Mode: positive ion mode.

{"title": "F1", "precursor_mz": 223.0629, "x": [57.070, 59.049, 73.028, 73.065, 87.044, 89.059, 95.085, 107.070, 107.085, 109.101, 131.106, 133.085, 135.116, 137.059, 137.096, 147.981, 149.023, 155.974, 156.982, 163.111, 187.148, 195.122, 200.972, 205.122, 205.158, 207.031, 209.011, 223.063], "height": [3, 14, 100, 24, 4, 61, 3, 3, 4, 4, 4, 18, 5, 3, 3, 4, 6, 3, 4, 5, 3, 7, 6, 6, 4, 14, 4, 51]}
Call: Low-mass fragments fit 133.085 C6H13O3+, 89.059 C4H9O2+, 73.065 C4H9O+, 73.028 C3H5O2+, 59.049 C3H7O+. Formula: undetermined. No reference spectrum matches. RT = 514 s

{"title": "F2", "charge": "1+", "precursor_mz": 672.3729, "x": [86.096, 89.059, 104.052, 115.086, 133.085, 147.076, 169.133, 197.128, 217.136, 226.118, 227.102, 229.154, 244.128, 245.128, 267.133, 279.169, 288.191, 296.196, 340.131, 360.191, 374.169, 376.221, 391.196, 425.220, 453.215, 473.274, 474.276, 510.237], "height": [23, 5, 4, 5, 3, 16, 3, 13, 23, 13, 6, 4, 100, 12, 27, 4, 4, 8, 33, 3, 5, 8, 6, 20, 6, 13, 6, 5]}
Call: Low-mass fragments fit 147.076 C5H11N2O3+, 86.096 C5H12N+. Formula: undetermined. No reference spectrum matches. RT = 514 s

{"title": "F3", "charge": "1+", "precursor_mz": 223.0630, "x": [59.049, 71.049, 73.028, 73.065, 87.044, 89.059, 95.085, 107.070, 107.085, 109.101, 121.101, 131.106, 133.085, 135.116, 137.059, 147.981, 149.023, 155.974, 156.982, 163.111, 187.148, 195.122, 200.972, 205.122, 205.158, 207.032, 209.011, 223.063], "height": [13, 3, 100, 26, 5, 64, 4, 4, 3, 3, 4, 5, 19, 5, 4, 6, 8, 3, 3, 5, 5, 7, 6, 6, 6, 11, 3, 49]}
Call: Low-mass fragments fit 133.085 C6H13O3+, 131.106 C7H15O2+, 89.059 C4H9O2+, 73.065 C4H9O+, 73.028 C3H5O2+, 59.049 C3H7O+. Formula: undetermined. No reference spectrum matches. RT = 512 s

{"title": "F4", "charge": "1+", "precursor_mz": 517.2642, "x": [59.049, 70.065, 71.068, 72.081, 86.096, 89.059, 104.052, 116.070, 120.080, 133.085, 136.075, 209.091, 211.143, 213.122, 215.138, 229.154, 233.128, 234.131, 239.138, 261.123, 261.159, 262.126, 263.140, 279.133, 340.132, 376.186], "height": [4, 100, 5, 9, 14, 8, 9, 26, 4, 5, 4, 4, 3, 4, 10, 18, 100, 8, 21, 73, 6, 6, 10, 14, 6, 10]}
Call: Low-mass fragments fit 133.085 C6H13O3+, 116.070 C5H10NO2+, 89.059 C4H9O2+, 86.096 C5H12N+, 72.081 C4H10N+, 70.065 C4H8N+. Ranked ion formulas (unconfirmed): C26H37N4O7+ 0.13. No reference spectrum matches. RT = 512 s

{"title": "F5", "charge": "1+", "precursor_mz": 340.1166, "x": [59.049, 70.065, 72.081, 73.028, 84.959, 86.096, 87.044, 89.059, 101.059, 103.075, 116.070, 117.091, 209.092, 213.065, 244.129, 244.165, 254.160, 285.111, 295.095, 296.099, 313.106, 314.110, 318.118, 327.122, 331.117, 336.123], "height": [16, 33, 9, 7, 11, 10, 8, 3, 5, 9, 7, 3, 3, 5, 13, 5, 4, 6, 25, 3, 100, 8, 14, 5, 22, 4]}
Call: Losses from the precursor: HCN to 313.106, CH3NO to 295.095. Ranked ion formulas (unconfirmed): C19H18NO5+ 0.65. The first would be C19H17NO5 as [M+H]+. Under C19H18NO5+: fragments: 313.106 C18H17O5+, 295.095 C18H15O4+, 285.111 C17H17O4+, 116.070 C5H10NO2+, 103.075 C5H11O2+, 101.059 C5H9O2+, 87.044 C4H7O2+, 73.028 C3H5O2+, 72.081 C4H10N+, 70.065 C4H8N+, 59.049 C3H7O+. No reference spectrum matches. RT = 514 s

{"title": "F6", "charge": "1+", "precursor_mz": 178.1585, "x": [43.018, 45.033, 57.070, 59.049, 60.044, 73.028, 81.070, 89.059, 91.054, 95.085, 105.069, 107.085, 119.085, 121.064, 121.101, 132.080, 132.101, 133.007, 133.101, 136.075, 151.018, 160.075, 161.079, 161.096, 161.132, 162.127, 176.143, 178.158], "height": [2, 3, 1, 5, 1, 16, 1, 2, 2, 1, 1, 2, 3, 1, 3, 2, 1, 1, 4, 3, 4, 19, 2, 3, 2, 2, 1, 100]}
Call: Likely formula C12H19N ([M+H]+, ion C12H20N+). RT = 514 s

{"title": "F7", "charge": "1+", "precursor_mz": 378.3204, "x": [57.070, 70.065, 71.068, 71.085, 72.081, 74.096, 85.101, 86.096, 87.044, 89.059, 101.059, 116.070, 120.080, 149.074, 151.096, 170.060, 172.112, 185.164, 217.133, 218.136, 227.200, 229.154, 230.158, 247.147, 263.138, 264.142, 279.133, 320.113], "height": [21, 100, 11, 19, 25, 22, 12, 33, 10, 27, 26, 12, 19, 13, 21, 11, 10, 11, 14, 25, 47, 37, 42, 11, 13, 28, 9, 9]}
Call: Tentative composition C20H44NO5+. (p = 0.72). RT = 514 s.
Peak assignments: 57.070 C4H9+; 71.085 C5H11+; 85.101 C6H13+; 87.044 C4H7O2+; 101.059 C5H9O2+; 151.096 C6H15O4+

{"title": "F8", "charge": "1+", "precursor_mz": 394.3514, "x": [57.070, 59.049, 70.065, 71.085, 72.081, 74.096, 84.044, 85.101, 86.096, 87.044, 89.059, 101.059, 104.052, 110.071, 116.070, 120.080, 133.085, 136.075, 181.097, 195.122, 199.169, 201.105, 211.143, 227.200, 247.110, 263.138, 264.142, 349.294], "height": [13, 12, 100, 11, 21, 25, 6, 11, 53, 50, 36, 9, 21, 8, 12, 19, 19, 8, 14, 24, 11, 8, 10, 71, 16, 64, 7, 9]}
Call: Tentative composition C21H48NO5+. The call may need more than this one scan. (p = 0.70). RT = 515 s.
Peak assignments: 57.070 C4H9+; 59.049 C3H7O+; 71.085 C5H11+; 85.101 C6H13+; 87.044 C4H7O2+; 101.059 C5H9O2+; 195.122 C8H19O5+ (loss of C13H29N); 199.169 C12H23O2+ (loss of C9H25NO3); 349.294 C19H41O5+ (loss of C2H7N)

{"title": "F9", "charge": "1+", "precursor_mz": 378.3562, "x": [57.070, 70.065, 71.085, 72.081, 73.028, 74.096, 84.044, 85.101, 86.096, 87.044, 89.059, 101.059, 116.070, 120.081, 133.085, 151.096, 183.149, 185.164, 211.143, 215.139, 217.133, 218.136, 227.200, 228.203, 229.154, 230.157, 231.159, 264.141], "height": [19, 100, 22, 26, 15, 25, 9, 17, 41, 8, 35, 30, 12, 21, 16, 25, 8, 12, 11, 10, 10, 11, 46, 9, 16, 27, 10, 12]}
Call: Low-mass fragments fit 151.096 C6H15O4+, 133.085 C6H13O3+, 120.081 C8H10N+, 116.070 C5H10NO2+, 101.059 C5H9O2+, 89.059 C4H9O2+, 87.044 C4H7O2+, 86.096 C5H12N+, 85.101 C6H13+, 84.044 C4H6NO+, 74.096 C4H12N+, 73.028 C3H5O2+, 72.081 C4H10N+, 71.085 C5H11+, 70.065 C4H8N+, 57.070 C4H9+. Formula: undetermined. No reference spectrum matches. RT = 512 s

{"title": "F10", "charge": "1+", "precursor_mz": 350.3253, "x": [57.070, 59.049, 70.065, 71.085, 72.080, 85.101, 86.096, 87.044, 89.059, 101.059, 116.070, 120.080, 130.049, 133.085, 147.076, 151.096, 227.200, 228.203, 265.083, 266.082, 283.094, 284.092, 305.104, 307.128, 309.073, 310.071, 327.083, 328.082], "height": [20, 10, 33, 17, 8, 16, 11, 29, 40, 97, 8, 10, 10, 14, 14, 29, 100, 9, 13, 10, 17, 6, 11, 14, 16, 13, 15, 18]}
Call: Tentative composition C19H44NO4+. (p = 0.55). RT = 512 s.
Peak assignments: 57.070 C4H9+; 59.049 C3H7O+; 71.085 C5H11+; 85.101 C6H13+; 87.044 C4H7O2+; 101.059 C5H9O2+; 151.096 C6H15O4+ (loss of C13H29N)

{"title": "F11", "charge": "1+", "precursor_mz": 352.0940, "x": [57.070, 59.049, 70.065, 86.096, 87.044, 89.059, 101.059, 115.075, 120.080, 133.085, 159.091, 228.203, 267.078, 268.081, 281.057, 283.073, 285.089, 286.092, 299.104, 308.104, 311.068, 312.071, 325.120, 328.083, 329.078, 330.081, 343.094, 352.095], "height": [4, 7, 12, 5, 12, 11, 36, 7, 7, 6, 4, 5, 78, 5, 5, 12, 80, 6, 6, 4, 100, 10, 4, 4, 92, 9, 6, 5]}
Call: Low-mass fragments fit 133.085 C6H13O3+, 120.080 C8H10N+, 115.075 C6H11O2+, 101.059 C5H9O2+, 89.059 C4H9O2+, 87.044 C4H7O2+, 70.065 C4H8N+, 59.049 C3H7O+. Formula: undetermined. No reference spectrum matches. RT = 512 s

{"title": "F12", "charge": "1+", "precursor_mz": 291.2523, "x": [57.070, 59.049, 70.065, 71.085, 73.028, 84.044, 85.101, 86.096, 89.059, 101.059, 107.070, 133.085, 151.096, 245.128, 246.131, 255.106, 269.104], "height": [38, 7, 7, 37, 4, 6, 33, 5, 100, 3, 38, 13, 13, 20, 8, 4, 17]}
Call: [M+H]+ of C16H34O4; a weak lead is 2-[2-(2-decoxyethoxy)ethoxy]ethanol, CCCCCCCCCCOCCOCCOCCO or something close to it. (p = 0.53). RT = 515 s.
Peak assignments: 57.070 C4H9+; 59.049 C3H7O+; 71.085 C5H11+; 73.028 C3H5O2+; 85.101 C6H13+; 107.070 C4H11O3+ (loss of C12H24O); 151.096 C6H15O4+ (loss of C10H20)
Chance of each structure for C16H34O4 [M+H]+: 2-[2-(2-decoxyethoxy)ethoxy]ethanol, CCCCCCCCCCOCCOCCOCCO (0.53); 2-[2-(2-decan-2-yloxyethoxy)ethoxy]ethanol, CCCCCCCCC(C)OCCOCCOCCO (0.04); not listed (0.43)

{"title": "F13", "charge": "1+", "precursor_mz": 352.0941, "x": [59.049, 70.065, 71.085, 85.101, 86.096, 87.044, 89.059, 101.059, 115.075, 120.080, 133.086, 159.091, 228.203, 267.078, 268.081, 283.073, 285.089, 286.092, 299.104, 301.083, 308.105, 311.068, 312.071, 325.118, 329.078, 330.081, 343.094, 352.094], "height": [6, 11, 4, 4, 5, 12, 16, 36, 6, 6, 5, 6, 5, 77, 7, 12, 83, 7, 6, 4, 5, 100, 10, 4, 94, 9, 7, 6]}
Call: Low-mass fragments fit 159.091 C10H11N2+, 133.086 C6H13O3+, 120.080 C8H10N+, 115.075 C6H11O2+, 101.059 C5H9O2+, 89.059 C4H9O2+, 87.044 C4H7O2+, 70.065 C4H8N+, 59.049 C3H7O+. Formula: undetermined. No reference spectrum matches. RT = 513 s

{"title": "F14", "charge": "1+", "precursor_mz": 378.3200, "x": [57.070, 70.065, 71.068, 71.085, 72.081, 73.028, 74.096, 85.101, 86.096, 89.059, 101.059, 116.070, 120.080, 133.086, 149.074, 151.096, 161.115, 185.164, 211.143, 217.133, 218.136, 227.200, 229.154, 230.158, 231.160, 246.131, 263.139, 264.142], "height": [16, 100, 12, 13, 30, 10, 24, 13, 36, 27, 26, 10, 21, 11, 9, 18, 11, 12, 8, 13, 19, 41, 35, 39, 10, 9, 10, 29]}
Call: Tentative composition C20H44NO5+. (p = 0.72). RT = 513 s.
Peak assignments: 57.070 C4H9+; 71.085 C5H11+; 73.028 C3H5O2+; 85.101 C6H13+; 101.059 C5H9O2+; 151.096 C6H15O4+

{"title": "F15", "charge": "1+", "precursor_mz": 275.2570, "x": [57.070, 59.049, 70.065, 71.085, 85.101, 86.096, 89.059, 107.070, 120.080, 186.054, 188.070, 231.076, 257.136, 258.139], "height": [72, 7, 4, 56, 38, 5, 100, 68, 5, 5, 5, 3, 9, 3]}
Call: [M+H]+ of C16H34O3; probably 2-(2-dodecoxyethoxy)ethanol, CCCCCCCCCCCCOCCOCCO or a near isomer. (p = 0.76). RT = 512 s.
Peak assignments: 57.070 C4H9+; 59.049 C3H7O+; 71.085 C5H11+; 85.101 C6H13+ (loss of C10H22O3); 107.070 C4H11O3+ (loss of C12H24)
Chance of each structure for C16H34O3 [M+H]+: 2-(2-dodecoxyethoxy)ethanol, CCCCCCCCCCCCOCCOCCO (0.76); not listed (0.24)

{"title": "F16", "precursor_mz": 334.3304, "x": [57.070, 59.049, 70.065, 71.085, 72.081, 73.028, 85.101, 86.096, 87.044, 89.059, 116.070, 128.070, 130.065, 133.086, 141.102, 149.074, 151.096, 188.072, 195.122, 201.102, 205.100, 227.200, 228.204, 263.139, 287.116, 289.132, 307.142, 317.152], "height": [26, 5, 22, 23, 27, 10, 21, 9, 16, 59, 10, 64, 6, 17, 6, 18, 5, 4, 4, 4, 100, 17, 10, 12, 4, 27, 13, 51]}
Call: Tentative composition C19H44NO3+. This scan alone may not settle the call. RT = 514 s

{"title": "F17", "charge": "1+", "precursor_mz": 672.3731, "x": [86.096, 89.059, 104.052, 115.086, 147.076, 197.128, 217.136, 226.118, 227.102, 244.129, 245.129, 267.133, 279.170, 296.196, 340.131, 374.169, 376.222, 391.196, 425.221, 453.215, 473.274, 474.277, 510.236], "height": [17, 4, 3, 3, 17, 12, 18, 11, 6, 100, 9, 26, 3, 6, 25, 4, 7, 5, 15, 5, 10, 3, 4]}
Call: Low-mass fragments fit 147.076 C5H11N2O3+, 86.096 C5H12N+. Formula: undetermined. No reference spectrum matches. RT = 513 s

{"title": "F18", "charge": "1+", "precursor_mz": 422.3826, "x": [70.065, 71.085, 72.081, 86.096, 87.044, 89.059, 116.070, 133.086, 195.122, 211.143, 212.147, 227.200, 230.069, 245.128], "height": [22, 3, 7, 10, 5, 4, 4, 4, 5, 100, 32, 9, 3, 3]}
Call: Tentative composition C23H52NO5+. The call may need more than this one scan. Much of the strong signal is not assigned to this ion. RT = 515 s

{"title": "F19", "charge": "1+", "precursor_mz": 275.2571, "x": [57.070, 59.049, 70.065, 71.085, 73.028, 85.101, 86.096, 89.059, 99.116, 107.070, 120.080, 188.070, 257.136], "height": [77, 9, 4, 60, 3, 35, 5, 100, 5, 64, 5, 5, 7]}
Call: [M+H]+ of C16H34O3; a weak lead is 2-(2-dodecoxyethoxy)ethanol, CCCCCCCCCCCCOCCOCCO or something close to it. (p = 0.50). RT = 511 s.
Peak assignments: 57.070 C4H9+; 59.049 C3H7O+; 71.085 C5H11+; 85.101 C6H13+ (loss of C10H22O3); 99.116 C7H15+ (loss of C9H20O3); 107.070 C4H11O3+ (loss of C12H24)
Chance of each structure for C16H34O3 [M+H]+: 2-(2-dodecoxyethoxy)ethanol, CCCCCCCCCCCCOCCOCCO (0.39); 3-dodecoxy-2-methoxypropan-1-ol, CCCCCCCCCCCCOCC(CO)OC (0.03); not listed (0.58)

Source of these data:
Organism or sample type: Archangium primigenium
Acquired on: Orbitrap Fusion
This injection: method: Orbitrap Fusion
Title: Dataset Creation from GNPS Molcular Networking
